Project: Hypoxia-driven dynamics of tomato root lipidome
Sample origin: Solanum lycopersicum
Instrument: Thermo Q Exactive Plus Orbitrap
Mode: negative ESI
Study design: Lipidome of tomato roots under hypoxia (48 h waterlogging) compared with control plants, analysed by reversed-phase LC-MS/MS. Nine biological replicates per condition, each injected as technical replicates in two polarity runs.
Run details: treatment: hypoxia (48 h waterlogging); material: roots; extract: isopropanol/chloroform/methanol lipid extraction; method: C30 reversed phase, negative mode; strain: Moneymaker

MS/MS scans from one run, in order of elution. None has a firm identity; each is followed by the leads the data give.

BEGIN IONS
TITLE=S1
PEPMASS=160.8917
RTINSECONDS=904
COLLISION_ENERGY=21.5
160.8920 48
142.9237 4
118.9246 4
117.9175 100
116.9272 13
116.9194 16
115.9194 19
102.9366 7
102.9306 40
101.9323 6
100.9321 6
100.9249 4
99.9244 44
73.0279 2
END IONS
Likely inorganic or metal-containing ion. The spectrum may be mixed.

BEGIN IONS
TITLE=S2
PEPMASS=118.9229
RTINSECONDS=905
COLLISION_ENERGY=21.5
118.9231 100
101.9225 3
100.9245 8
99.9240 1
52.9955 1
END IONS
Likely inorganic or metal-containing ion. The spectrum may be mixed.

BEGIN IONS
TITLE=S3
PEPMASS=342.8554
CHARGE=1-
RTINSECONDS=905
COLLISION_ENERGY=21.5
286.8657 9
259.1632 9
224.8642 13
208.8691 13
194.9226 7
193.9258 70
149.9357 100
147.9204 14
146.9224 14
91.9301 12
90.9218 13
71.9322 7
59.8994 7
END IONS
Likely inorganic or metal-containing ion.

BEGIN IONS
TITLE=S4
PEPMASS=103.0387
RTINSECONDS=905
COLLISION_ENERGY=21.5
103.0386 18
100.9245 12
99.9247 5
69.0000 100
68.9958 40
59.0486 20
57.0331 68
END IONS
Precursor loses CO2 to 59.0486, CH2O2 to 57.0331.

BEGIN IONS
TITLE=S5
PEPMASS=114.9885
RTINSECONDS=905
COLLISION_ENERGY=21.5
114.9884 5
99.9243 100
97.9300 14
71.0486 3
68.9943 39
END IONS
Likely inorganic or metal-containing ion. This scan alone may not settle the call. The spectrum may be mixed.

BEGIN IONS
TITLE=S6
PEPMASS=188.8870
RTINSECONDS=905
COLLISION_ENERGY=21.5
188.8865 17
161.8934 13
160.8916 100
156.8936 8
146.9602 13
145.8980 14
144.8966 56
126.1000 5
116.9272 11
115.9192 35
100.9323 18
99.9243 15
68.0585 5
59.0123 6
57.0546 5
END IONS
Likely inorganic or metal-containing ion.

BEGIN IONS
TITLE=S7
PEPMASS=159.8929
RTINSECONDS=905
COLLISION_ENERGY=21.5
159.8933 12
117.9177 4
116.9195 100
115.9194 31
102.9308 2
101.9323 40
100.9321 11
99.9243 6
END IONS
Likely inorganic or metal-containing ion. The spectrum may be mixed.

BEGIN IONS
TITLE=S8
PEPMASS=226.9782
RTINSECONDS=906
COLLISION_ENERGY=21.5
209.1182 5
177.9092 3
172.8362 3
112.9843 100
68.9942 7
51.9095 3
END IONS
Likely inorganic or metal-containing ion. This scan alone may not settle the call.

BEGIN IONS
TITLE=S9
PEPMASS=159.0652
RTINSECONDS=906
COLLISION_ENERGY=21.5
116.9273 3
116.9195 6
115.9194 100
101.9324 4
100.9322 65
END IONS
Likely inorganic or metal-containing ion. The spectrum may be mixed.

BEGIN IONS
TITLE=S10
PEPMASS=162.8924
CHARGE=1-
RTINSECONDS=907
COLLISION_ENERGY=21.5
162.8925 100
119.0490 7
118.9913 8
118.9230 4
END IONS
Likely inorganic or metal-containing ion. This scan alone may not settle the call.

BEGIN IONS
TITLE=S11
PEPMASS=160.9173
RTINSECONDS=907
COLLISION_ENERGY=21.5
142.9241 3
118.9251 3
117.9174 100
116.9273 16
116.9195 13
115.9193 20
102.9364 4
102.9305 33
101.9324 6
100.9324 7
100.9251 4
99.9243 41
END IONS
Likely inorganic or metal-containing ion. The spectrum may be mixed.

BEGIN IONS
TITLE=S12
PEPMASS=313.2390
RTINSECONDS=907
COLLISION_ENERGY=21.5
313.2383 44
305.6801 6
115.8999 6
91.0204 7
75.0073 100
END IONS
Best ion formula, uncertain: C18H33O4-.

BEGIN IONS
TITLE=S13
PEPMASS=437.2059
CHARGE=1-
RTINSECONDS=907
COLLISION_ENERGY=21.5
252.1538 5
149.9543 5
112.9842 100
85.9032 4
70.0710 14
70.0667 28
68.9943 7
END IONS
Best ion formula, uncertain: C23H30N2NaO5-. This ion alone may not settle the call.

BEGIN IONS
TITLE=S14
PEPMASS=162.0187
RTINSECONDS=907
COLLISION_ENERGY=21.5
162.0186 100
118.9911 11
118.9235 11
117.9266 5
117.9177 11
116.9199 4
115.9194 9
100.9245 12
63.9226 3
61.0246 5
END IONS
Likely inorganic or metal-containing ion.

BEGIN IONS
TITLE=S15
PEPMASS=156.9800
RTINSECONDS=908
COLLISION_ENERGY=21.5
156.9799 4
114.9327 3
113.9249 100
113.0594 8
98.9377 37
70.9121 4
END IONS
Likely inorganic or metal-containing ion.
